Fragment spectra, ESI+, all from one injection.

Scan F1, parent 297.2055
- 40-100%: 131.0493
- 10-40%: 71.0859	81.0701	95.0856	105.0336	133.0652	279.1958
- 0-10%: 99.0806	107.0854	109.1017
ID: Tentative composition C17H29O4+. Confidence 0.81. It comes off at 5.0 min.
Fragment ions: 71.0859: C5H11+; 81.0701: C6H9+; 95.0856: C7H11+; 99.0806: C6H11O+; 105.0336: C7H5O+; 107.0854: C8H11+; 109.1017: C8H13+; 131.0493: C9H7O+; 133.0652: C9H9O+; 279.1958: C17H27O3+ loss of H2O

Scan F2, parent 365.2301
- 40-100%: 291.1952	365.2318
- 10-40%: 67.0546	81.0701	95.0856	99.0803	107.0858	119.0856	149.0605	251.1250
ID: Tentative composition C19H34NaO5+. Another ion of the same compound would help confirm this. Confidence 0.67. It comes off at 5.1 min.
Fragment ions: 67.0546: C5H7+; 81.0701: C6H9+; 95.0856: C7H11+; 99.0803: C6H11O+; 107.0858: C8H11+; 119.0856: C9H11+; 149.0605: C9H9O2+; 251.1250: C12H20NaO4+; 291.1952: C18H27O3+ loss of CH7NaO2; 365.2318: C19H34NaO5+ (precursor)

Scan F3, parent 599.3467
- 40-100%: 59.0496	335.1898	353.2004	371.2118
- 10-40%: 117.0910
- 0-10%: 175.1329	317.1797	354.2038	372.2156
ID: By mass alone: 117.0910 C6H13O2+, 59.0496 C3H7O+. No confident formula. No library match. It comes off at 5.2 min.

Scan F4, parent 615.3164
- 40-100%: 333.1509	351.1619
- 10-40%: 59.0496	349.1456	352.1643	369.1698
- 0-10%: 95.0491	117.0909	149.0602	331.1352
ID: By mass alone: 117.0909 C6H13O2+, 59.0496 C3H7O+. No confident formula. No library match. It comes off at 5.2 min.

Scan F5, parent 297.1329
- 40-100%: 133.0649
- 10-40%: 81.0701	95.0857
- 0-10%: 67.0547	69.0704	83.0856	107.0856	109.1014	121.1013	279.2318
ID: Likely formula C15H20O6 ([M+H]+, ion C15H21O6+). Confidence 0.73. It comes off at 5.3 min.
Fragment ions: 67.0547: C5H7+; 69.0704: C5H9+; 81.0701: C6H9+; 83.0856: C6H11+; 95.0857: C7H11+; 107.0856: C8H11+; 109.1014: C8H13+; 121.1013: C9H13+; 133.0649: C9H9O+

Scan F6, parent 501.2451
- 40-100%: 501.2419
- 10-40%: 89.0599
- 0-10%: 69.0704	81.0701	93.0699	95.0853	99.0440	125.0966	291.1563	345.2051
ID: By mass alone: 125.0966 C8H13O+, 99.0440 C5H7O2+, 95.0853 C7H11+, 93.0699 C7H9+, 89.0599 C4H9O2+, 81.0701 C6H9+, 69.0704 C5H9+. Commonly read as 89.0599 (polyethylene glycol unit), though other structures fit. Candidate ion formulas, none certain: C26H38NaO8+ (score 0.21, explains 88%). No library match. It comes off at 5.3 min.

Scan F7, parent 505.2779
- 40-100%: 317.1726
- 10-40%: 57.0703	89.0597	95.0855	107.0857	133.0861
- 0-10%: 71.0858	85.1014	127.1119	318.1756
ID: Likely formula C26H42O8 ([M+Na]+, ion C26H42NaO8+). A better scan would help confirm this. Confidence 0.86. It comes off at 5.5 min.
Fragment ions: 57.0703: C4H9+; 71.0858: C5H11+; 85.1014: C6H13+; 89.0597: C4H9O2+; 95.0855: C7H11+; 107.0857: C8H11+; 127.1119: C8H15O+; 133.0861: C6H13O3+; 317.1726: C17H26NaO4+

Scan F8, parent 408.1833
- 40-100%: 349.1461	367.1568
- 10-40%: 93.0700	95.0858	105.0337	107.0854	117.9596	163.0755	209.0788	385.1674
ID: Candidate ion formulas, none certain: C21H30NO5S+ (score 0.74, explains 89%). If right, neutral C21H29NO5S, [M+H]+. If C21H30NO5S+: main product ions: 367.1568 C19H27O5S+, 349.1461 C19H25O4S+, 163.0755 C10H11O2+, 117.9596 C2NO3S+, 107.0854 C8H11+, 105.0337 C7H5O+, 95.0858 C7H11+, 93.0700 C7H9+. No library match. It comes off at 5.7 min.

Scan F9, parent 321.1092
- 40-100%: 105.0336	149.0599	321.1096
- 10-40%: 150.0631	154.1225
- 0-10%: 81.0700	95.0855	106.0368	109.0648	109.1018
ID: By mass alone: 154.1225 C9H16NO+, 109.1018 C8H13+, 109.0648 C7H9O+, 95.0855 C7H11+, 81.0700 C6H9+. Candidate ion formulas, none certain: C15H17N2O6+ (score 0.09, explains 87%). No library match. It comes off at 5.7 min.

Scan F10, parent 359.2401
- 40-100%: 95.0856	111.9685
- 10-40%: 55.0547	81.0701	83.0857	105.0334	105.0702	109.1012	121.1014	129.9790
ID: By mass alone: 121.1014 C9H13+, 109.1012 C8H13+, 105.0702 C8H9+, 95.0856 C7H11+, 83.0857 C6H11+, 81.0701 C6H9+, 55.0547 C4H7+. No confident formula. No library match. It comes off at 5.7 min.

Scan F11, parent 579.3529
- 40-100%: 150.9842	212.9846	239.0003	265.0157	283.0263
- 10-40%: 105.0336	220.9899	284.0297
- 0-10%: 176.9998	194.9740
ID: No confident formula. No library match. It comes off at 5.8 min.

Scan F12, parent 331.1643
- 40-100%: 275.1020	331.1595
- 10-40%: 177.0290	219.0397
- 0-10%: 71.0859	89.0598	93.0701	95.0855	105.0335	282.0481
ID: Mass differences fit C4H8 to 275.1020. By mass alone: 95.0855 C7H11+, 93.0701 C7H9+, 89.0598 C4H9O2+, 71.0859 C5H11+. Candidate ion formulas, none certain: C18H23N2O4+ (score 0.48, explains 81%). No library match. It comes off at 6.0 min.

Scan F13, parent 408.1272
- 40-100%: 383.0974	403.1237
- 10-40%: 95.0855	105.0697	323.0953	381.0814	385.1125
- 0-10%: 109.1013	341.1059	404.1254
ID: By mass alone: 109.1013 C8H13+, 105.0697 C8H9+, 95.0855 C7H11+. No confident formula. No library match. It comes off at 6.2 min.

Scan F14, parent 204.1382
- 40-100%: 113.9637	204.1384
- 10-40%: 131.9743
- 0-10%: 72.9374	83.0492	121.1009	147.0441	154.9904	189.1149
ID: Tentative composition C13H18NO+. It comes off at 6.2 min.

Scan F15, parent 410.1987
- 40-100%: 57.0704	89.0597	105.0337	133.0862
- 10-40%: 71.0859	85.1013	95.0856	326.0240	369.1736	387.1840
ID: By mass alone: 133.0862 C6H13O3+, 95.0856 C7H11+, 89.0597 C4H9O2+, 85.1013 C6H13+, 71.0859 C5H11+, 57.0704 C4H9+. Commonly read as 133.0862 (polyethylene glycol unit), 89.0597 (polyethylene glycol unit), though other structures fit. Candidate ion formulas, none certain: C21H32NO5S+ (score 0.25, explains 77%). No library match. It comes off at 6.4 min.

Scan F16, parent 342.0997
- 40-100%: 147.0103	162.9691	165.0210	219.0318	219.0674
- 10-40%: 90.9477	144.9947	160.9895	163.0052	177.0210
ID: No confident formula. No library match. It comes off at 7.3 min.

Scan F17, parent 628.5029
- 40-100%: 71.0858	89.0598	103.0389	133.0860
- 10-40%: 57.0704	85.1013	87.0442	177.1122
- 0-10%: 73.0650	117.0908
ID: By mass alone: 133.0860 C6H13O3+, 117.0908 C6H13O2+, 103.0389 C4H7O3+, 89.0598 C4H9O2+, 87.0442 C4H7O2+, 85.1013 C6H13+, 73.0650 C4H9O+, 71.0858 C5H11+, 57.0704 C4H9+. Commonly read as 133.0860 (polyethylene glycol unit), 89.0598 (polyethylene glycol unit), though other structures fit. No confident formula. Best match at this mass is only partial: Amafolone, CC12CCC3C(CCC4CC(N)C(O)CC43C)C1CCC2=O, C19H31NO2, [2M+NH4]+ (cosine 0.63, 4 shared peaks). It comes off at 7.3 min.

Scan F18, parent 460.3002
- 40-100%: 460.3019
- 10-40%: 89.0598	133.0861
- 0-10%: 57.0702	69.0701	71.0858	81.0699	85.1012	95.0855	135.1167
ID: By mass alone: 135.1167 C10H15+, 133.0861 C6H13O3+, 95.0855 C7H11+, 89.0598 C4H9O2+, 85.1012 C6H13+, 81.0699 C6H9+, 71.0858 C5H11+, 69.0701 C5H9+, 57.0702 C4H9+. Commonly read as 133.0861 (polyethylene glycol unit), 89.0598 (polyethylene glycol unit), though other structures fit. No confident formula. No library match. It comes off at 7.4 min.

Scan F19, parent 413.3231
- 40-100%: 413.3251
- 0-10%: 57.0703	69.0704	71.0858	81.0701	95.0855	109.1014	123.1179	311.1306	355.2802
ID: [M+Na]+ of C22H46O5; a weak lead is 2-[2-[2-(2-tetradecoxyethoxy)ethoxy]ethoxy]ethanol, CCCCCCCCCCCCCCOCCOCCOCCOCCO or something close to it. Class: Organooxygen compounds. Another ion of the same compound would help confirm this. Confidence 0.59. It comes off at 7.5 min.
Fragment ions: 57.0703: C4H9+; 69.0704: C5H9+; 71.0858: C5H11+; 81.0701: C6H9+; 95.0855: C7H11+; 109.1014: C8H13+; 413.3251: C22H46NaO5+ (precursor)

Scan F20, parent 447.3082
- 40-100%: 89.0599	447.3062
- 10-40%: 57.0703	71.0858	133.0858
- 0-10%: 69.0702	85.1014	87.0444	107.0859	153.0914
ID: By mass alone: 153.0914 C9H13O2+, 133.0858 C6H13O3+, 107.0859 C8H11+, 89.0599 C4H9O2+, 87.0444 C4H7O2+, 85.1014 C6H13+, 71.0858 C5H11+, 69.0702 C5H9+, 57.0703 C4H9+. Commonly read as 133.0858 (polyethylene glycol unit), 89.0599 (polyethylene glycol unit), though other structures fit. Candidate ion formulas, none certain: C25H44NaO5+ (score 0.10, explains 91%). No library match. It comes off at 7.5 min.

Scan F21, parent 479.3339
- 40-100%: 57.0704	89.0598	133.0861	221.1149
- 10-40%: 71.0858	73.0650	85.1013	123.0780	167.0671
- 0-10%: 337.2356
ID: By mass alone: 133.0861 C6H13O3+, 89.0598 C4H9O2+, 85.1013 C6H13+, 73.0650 C4H9O+, 71.0858 C5H11+, 57.0704 C4H9+. Commonly read as 133.0861 (polyethylene glycol unit), 89.0598 (polyethylene glycol unit), though other structures fit. Candidate ion formulas, none certain: C26H48NaO6+ (score 0.27, explains 82%). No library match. It comes off at 7.8 min.

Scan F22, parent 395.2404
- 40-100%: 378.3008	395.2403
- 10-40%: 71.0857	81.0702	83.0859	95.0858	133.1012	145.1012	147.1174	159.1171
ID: By mass alone: 159.1171 C12H15+, 147.1174 C11H15+, 145.1012 C11H13+, 133.1012 C10H13+, 95.0858 C7H11+, 83.0859 C6H11+, 81.0702 C6H9+, 71.0857 C5H11+. No confident formula. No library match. It comes off at 7.8 min.

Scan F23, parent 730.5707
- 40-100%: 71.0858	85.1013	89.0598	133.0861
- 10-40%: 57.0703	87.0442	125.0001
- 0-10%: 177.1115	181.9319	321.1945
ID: Tentative composition C37H80NO12+. Confidence 0.58. It comes off at 8.1 min.
Ranked candidates for C37H76O12 [M+NH4]+: CCCCCCCCCCCCCCCOCCOCCOCCOCCOCCOCCOCCOCCOCCOCCOCCO: 0.50; not listed: 0.50
Fragment ions: 57.0703: C4H9+; 71.0858: C5H11+; 85.1013: C6H13+; 87.0442: C4H7O2+; 89.0598: C4H9O2+; 133.0861: C6H13O3+; 177.1115: C8H17O4+

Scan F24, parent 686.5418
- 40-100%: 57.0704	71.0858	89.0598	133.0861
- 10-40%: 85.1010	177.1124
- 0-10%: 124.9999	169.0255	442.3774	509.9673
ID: [M+NH4]+ of C35H72O11; a weak lead is CCCCCCCCCCCCCCCOCCOCCOCCOCCOCCOCCOCCOCCOCCOCCO or something close to it. Confidence 0.52. It comes off at 8.2 min.
Ranked candidates for C35H72O11 [M+NH4]+: CCCCCCCCCCCCCCCOCCOCCOCCOCCOCCOCCOCCOCCOCCOCCO: 0.40; not listed: 0.60
Fragment ions: 57.0704: C4H9+; 71.0858: C5H11+; 85.1010: C6H13+; 89.0598: C4H9O2+; 133.0861: C6H13O3+; 177.1124: C8H17O4+

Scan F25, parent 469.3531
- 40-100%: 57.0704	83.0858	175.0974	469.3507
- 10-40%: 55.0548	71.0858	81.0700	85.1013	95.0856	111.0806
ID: Tentative composition C27H49O6+. Confidence 0.88. It comes off at 8.3 min.
Fragment ions: 55.0548: C4H7+; 57.0704: C4H9+; 71.0858: C5H11+; 81.0700: C6H9+; 83.0858: C6H11+; 85.1013: C6H13+; 95.0856: C7H11+; 111.0806: C7H11O+; 175.0974: C8H15O4+; 469.3507: C27H49O6+ (precursor)

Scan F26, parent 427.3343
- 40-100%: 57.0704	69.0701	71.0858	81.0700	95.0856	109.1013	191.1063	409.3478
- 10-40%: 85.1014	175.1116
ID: By mass alone: 109.1013 C8H13+, 95.0856 C7H11+, 85.1014 C6H13+, 81.0700 C6H9+, 71.0858 C5H11+, 69.0701 C5H9+, 57.0704 C4H9+. No confident formula. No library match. It comes off at 8.4 min.

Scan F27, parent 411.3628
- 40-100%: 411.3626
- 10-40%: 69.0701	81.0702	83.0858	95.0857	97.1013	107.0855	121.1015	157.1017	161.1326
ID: Likely formula C29H46O ([M+H]+, ion C29H47O+). Confidence 0.76. It comes off at 8.4 min.
Ranked candidates: Stigmasta-3,5-dien-7-one, CCC(CCC(C)C1CCC2C3C(=O)C=C4C=CCCC4(C)C3CCC12C)C(C)C as [M+H]+: 0.24; CCC(CCC(C)C1CCC2C3C(=O)C=C4CC(O)CCC4(C)C3CCC12C)C(C)C as [M+H-H2O]+: 0.06; Stigmasta-4,6-dien-3-one, CCC(CCC(C)C1CCC2C3C=CC4=CC(=O)CCC4(C)C3CCC12C)C(C)C as [M+H]+: 0.04; not listed: 0.66
Fragment ions: 69.0701: C5H9+; 81.0702: C6H9+; 83.0858: C6H11+; 95.0857: C7H11+; 97.1013: C7H13+; 107.0855: C8H11+; 121.1015: C9H13+; 157.1017: C12H13+; 161.1326: C12H17+; 411.3626: C29H47O+ (precursor)

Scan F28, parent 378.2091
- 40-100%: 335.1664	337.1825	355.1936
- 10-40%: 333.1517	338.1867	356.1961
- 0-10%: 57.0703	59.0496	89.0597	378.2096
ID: Mass differences fit C2H7N to 333.1517. By mass alone: 89.0597 C4H9O2+, 59.0496 C3H7O+. No confident formula. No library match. It comes off at 8.4 min.

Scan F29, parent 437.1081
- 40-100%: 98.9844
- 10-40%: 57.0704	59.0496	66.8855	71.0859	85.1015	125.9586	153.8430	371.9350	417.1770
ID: By mass alone: 85.1015 C6H13+, 71.0859 C5H11+, 59.0496 C3H7O+, 57.0704 C4H9+. No confident formula. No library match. It comes off at 8.4 min.

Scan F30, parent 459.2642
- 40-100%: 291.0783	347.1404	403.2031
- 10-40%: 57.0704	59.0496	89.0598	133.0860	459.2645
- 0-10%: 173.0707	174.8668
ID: Tentative composition C27H40O4P+. Confidence 0.54. It comes off at 8.5 min.
Fragment ions: 57.0704: C4H9+; 59.0496: C3H7O+; 291.0783: C15H16O4P+; 347.1404: C19H24O4P+; 403.2031: C23H32O4P+ loss of C4H8; 459.2645: C27H40O4P+ (precursor)

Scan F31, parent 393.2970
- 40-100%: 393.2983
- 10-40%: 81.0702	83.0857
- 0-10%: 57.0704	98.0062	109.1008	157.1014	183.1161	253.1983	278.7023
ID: [M+Na]+ of C22H42O4; a weak lead is Di(2-ethylhexyl) adipate, CCCCC(CC)COC(=O)CCCCC(=O)OCC(CC)CCCC or something close to it. A better scan would help confirm this. Confidence 0.56. It comes off at 9.0 min.
Ranked candidates for C22H42O4 [M+Na]+: Di(2-ethylhexyl) adipate, CCCCC(CC)COC(=O)CCCCC(=O)OCC(CC)CCCC: 0.36; Dioctyl adipate, CCCCCCCCOC(=O)CCCCC(=O)OCCCCCCCC: 0.03; not listed: 0.61
Fragment ions: 57.0704: C4H9+; 81.0702: C6H9+; 83.0857: C6H11+; 109.1008: C8H13+; 157.1014: C12H13+; 393.2983: C22H42NaO4+ (precursor)

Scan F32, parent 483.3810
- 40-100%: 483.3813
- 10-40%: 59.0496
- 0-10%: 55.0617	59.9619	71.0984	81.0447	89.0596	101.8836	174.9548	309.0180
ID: By mass alone: 89.0596 C4H9O2+, 81.0447 C4H5N2+, 59.0496 C3H7O+. Commonly read as 89.0596 (polyethylene glycol unit), though other structures fit. No confident formula. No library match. It comes off at 9.2 min.

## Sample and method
Instrument: Q Exactive
Study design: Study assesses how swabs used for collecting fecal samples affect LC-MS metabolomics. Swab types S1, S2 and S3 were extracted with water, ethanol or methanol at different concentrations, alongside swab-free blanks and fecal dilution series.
Method: C18 RP-UHPLC Q Exactive positive
Run type: blank
Dataset: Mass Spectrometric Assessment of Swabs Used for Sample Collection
